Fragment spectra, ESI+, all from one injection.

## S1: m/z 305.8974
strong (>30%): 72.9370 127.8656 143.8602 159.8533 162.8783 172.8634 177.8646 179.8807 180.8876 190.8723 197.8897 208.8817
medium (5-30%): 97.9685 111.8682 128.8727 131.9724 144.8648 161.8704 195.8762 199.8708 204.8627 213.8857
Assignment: Likely inorganic or metal-containing ion. Confidence 0.65. Retention time: 19.9 min.

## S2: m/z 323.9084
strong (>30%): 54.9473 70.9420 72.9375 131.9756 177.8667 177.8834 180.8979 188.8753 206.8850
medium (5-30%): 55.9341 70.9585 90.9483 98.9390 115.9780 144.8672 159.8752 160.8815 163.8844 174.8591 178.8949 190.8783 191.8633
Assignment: Likely inorganic or metal-containing ion. Confidence 0.65. Retention time: 19.9 min.

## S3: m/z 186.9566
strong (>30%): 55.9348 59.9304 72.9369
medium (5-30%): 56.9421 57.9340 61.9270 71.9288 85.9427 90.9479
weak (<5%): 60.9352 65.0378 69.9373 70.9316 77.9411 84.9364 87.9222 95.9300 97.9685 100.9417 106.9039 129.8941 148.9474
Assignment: Likely inorganic or metal-containing ion. Confidence 0.80. Retention time: 19.9 min.

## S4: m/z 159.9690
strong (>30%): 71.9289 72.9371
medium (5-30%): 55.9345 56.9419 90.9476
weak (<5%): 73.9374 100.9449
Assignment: Likely inorganic or metal-containing ion. Confidence 0.80. Retention time: 19.7 min.

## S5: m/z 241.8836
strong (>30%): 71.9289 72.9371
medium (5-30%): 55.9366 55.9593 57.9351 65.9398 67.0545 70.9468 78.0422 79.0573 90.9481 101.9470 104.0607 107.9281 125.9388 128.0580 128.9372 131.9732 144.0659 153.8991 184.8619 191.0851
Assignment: Likely inorganic or metal-containing ion. Confidence 0.65. Retention time: 19.5 min.

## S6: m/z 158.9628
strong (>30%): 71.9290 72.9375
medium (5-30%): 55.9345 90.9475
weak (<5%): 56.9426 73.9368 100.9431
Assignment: Likely inorganic or metal-containing ion. Confidence 0.80. Retention time: 19.9 min.

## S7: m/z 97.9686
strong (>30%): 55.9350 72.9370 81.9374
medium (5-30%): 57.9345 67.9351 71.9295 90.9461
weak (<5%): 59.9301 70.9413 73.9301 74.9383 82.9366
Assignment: Likely inorganic or metal-containing ion. Confidence 0.80. Retention time: 19.8 min.

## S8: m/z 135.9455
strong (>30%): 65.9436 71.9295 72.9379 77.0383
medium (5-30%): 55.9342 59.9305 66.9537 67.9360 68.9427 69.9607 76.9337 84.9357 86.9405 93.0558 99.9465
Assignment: Likely inorganic or metal-containing ion. Confidence 0.65. Retention time: 20.0 min.

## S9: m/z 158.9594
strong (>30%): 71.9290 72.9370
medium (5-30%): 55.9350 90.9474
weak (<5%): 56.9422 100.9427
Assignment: Likely inorganic or metal-containing ion. Confidence 0.80. Retention time: 19.9 min.

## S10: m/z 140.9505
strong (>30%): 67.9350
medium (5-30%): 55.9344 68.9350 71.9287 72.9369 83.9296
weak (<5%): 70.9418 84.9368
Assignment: Likely inorganic or metal-containing ion. Confidence 0.80. Retention time: 19.5 min.

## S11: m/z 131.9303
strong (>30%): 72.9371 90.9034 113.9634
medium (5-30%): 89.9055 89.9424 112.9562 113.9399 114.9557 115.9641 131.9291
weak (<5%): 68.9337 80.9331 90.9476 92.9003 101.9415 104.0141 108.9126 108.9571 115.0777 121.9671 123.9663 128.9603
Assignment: Likely inorganic or metal-containing ion. Confidence 0.65. Retention time: 19.5 min.

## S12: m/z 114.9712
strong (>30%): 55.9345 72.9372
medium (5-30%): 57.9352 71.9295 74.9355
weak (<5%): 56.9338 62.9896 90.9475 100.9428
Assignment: Likely inorganic or metal-containing ion. Confidence 0.80. Retention time: 20.1 min.

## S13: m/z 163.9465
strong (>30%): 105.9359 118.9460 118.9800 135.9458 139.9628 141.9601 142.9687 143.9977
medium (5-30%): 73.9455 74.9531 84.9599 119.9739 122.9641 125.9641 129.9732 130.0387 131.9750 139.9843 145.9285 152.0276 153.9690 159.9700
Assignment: Likely inorganic or metal-containing ion. Confidence 0.65. Retention time: 20.1 min.

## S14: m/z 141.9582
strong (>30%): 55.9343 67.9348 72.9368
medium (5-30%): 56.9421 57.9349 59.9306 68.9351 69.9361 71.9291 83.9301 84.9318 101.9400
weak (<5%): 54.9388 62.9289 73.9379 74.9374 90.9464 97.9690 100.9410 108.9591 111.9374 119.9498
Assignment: Likely inorganic or metal-containing ion. Confidence 0.80. Retention time: 19.6 min.

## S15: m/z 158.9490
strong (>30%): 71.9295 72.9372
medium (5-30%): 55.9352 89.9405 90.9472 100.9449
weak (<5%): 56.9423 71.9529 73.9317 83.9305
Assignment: Likely inorganic or metal-containing ion. Confidence 0.80. Retention time: 19.6 min.

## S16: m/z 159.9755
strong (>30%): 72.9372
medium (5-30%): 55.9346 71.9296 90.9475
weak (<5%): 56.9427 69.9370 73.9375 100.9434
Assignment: Likely inorganic or metal-containing ion. Confidence 0.80. Retention time: 20.0 min.

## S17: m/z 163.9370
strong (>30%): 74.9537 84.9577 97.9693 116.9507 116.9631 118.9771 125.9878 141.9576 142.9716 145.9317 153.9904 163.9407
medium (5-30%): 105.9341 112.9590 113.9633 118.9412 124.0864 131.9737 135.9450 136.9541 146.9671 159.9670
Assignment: Likely inorganic or metal-containing ion. Confidence 0.65. Retention time: 20.1 min.

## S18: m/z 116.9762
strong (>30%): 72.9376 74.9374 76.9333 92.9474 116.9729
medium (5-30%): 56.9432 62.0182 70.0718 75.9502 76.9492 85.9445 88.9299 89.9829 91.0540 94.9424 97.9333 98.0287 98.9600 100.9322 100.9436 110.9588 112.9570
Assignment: Likely inorganic or metal-containing ion. Confidence 0.65. Retention time: 20.1 min.

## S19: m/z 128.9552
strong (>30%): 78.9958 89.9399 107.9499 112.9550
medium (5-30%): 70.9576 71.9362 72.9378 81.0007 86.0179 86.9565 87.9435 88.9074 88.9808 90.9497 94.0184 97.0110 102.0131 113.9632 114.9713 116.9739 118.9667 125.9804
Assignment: Likely inorganic or metal-containing ion. Confidence 0.65. Retention time: 20.1 min.

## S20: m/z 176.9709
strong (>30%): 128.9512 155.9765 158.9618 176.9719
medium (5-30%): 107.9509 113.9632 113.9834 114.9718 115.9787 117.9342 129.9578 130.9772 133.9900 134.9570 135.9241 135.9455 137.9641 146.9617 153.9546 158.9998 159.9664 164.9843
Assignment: Tentative composition CH7O6P2+. Retention time: 19.9 min.

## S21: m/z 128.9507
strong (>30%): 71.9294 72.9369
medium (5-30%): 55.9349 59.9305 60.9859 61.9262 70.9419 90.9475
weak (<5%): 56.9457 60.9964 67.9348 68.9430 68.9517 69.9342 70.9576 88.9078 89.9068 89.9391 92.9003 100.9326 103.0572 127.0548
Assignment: Likely inorganic or metal-containing ion. Confidence 0.65. Retention time: 19.8 min.

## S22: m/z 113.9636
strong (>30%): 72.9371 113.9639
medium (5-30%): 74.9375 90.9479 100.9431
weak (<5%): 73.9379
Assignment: Likely inorganic or metal-containing ion. Confidence 0.80. Retention time: 19.7 min.

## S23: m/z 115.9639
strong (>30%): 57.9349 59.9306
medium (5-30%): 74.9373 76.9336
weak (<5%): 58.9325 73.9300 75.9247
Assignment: Likely inorganic or metal-containing ion. Confidence 0.80. Retention time: 19.4 min.

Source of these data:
Mass spectrometer: impact
Method: RP UPLC C18, Bruker impact II qTOF
Run type: blank
Title: qTOF data for P. camemberti grown with E. coli or P. psychrophila
